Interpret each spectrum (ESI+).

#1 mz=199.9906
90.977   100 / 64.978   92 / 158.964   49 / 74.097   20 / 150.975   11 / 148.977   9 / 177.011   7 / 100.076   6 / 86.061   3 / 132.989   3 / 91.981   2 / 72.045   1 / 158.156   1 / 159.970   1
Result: Reads as inorganic or metal-containing ion. Estimated probability 0.80. It comes off at 0.2 min.

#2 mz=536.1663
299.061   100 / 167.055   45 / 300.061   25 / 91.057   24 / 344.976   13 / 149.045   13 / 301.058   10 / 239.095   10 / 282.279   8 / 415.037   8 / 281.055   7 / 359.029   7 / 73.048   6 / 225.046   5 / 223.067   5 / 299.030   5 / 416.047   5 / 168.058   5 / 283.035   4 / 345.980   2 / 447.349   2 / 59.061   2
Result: Reads as siloxane background ion. Estimated probability 0.95. It comes off at 0.1 min.

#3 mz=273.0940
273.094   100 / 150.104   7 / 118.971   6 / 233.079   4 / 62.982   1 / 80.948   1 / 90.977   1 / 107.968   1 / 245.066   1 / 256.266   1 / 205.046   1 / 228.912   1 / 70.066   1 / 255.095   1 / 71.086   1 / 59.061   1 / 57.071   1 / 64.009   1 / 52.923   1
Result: No annotation. It comes off at 0.2 min.

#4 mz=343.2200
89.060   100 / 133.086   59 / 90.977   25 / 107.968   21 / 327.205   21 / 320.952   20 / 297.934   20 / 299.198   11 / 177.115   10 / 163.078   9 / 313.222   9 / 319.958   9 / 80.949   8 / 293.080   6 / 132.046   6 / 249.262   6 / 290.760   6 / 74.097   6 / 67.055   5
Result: No confident match or formula. It comes off at 0.3 min.

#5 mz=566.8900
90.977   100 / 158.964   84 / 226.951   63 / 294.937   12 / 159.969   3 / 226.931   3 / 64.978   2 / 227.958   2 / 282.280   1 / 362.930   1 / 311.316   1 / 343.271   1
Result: Reads as inorganic or metal-containing ion. Estimated probability 0.80. It comes off at 0.2 min.

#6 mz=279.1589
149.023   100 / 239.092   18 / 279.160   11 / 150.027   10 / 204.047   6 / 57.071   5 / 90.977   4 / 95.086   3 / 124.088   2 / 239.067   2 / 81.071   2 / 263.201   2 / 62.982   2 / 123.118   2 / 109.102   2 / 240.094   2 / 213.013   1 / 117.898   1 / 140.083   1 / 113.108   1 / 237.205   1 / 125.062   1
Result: Tentatively Dibutyl phthalate, CCCCOC(=O)c1ccccc1C(=O)OCCCC or a related isomer (C16H22O4, [M+H]+). Class: Benzene and substituted derivatives. A better scan would help confirm this. Estimated probability 0.62. It comes off at 0.1 min.
Annotated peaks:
  279.160 precursor
  149.023 C8H5O3+
  57.071 C4H9+
Ranked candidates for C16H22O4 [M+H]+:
  Dibutyl phthalate, CCCCOC(=O)c1ccccc1C(=O)OCCCC 0.62
  Diisobutyl phthalate, CC(C)COC(=O)c1ccccc1C(=O)OCC(C)C 0.06
  other 0.32

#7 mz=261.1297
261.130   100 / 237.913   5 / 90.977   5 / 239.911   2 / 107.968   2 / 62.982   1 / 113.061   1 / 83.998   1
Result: Ion formula probably C10H22NaO6+. Another ion of the same compound would help confirm this. It comes off at 0.3 min.

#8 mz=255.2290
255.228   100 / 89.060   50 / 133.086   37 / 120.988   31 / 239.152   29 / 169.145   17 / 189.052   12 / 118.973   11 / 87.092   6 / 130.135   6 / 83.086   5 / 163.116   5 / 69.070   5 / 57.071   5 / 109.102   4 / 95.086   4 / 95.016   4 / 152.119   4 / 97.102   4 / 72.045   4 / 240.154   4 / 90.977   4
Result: Unassigned. It comes off at 0.1 min.

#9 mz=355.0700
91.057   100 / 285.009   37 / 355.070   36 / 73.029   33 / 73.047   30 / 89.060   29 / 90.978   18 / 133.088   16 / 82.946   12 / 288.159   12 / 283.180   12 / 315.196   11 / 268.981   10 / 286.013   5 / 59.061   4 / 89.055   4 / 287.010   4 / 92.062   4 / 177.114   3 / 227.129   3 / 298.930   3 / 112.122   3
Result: No confident match or formula. It comes off at 0.1 min.

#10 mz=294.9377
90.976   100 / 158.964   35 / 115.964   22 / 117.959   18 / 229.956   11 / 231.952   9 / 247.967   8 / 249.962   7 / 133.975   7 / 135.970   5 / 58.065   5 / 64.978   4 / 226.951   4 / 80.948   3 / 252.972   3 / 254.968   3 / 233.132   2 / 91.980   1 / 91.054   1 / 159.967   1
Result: Reads as inorganic or metal-containing ion. Estimated probability 0.80. It comes off at 0.3 min.

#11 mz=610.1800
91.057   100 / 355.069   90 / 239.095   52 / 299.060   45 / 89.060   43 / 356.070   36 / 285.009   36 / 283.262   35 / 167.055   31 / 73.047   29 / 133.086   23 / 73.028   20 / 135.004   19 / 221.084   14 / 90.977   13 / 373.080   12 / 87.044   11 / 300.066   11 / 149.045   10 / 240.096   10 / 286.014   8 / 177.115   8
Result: Reads as siloxane background ion. Estimated probability 0.95. It comes off at 0.3 min.

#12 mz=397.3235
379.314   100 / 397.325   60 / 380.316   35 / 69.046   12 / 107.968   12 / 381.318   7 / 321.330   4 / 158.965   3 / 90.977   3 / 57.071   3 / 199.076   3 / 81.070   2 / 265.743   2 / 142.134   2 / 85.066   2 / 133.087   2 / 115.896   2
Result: Ion formula probably C18H42N6NaO2+. Another ion of the same compound would help confirm this. Estimated probability 0.52. It comes off at 0.2 min.
Annotated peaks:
  397.325 precursor
  379.314 C18H40N6NaO+ (loss of H2O)
  69.046 C3H5N2+

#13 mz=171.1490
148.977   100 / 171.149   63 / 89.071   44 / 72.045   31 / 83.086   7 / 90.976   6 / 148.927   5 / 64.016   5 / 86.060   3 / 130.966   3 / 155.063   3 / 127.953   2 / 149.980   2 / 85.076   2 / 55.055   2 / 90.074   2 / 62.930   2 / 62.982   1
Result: Ion formula probably C9H19N2O+. It comes off at 0.3 min.

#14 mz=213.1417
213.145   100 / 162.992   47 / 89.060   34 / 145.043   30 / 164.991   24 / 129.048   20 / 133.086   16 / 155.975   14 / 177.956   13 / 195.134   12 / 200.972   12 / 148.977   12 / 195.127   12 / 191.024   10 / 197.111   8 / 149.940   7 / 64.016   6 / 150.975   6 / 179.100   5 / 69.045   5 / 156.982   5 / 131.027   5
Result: No confident match or formula. It comes off at 0.3 min.

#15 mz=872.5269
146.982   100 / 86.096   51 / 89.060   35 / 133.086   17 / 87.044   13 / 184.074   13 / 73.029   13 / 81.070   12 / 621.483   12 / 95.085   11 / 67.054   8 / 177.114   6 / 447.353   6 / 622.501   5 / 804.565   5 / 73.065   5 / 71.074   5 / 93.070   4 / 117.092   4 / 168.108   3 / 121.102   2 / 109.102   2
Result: Unknown. It comes off at 0.3 min.

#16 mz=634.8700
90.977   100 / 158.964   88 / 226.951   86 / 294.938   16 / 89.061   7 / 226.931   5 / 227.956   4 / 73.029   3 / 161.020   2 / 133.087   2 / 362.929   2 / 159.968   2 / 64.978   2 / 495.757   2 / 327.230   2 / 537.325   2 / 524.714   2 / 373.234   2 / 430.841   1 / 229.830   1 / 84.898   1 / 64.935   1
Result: Reads as inorganic or metal-containing ion. Estimated probability 0.80. It comes off at 0.2 min.

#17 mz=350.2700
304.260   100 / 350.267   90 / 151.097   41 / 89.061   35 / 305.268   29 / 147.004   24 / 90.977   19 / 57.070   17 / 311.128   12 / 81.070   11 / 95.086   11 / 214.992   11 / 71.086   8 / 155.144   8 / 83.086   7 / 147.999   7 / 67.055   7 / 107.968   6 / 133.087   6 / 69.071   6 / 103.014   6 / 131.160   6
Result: No annotation. It comes off at 0.2 min.

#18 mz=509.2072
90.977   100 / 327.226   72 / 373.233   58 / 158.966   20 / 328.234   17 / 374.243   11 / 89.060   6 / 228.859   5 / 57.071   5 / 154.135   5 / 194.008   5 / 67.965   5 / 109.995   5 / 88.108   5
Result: No annotation. It comes off at 0.3 min.

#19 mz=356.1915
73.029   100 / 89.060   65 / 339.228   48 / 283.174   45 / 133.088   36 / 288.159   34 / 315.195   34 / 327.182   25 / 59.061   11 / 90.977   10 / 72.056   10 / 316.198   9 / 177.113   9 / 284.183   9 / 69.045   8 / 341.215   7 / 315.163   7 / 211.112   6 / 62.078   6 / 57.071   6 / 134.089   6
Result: No confident match or formula. It comes off at 0.2 min.

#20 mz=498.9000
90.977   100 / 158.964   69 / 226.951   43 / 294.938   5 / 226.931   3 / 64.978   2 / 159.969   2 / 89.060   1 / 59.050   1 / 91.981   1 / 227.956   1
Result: Probably not a sample metabolite as such: salt cluster ion, C7H3O10F6Na6+. Estimated probability 0.96. It comes off at 0.2 min.

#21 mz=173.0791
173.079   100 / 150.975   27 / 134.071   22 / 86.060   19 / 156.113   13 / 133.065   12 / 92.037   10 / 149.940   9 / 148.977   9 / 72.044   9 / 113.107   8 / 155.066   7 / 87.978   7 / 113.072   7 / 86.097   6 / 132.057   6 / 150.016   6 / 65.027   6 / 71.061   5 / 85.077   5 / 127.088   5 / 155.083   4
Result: Unknown. It comes off at 0.1 min.

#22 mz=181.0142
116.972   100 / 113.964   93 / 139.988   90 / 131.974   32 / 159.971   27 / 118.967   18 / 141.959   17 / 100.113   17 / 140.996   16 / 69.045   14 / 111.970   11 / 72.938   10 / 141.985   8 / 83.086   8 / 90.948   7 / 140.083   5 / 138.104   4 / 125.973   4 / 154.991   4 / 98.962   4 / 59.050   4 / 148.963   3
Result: Reads as inorganic or metal-containing ion. Estimated probability 0.80. It comes off at 0.2 min.

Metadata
Instrument: Q Exactive
Preparation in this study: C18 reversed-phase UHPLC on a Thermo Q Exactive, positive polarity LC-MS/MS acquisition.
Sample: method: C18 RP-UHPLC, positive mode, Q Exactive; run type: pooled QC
Dataset: ONR HumanStudy
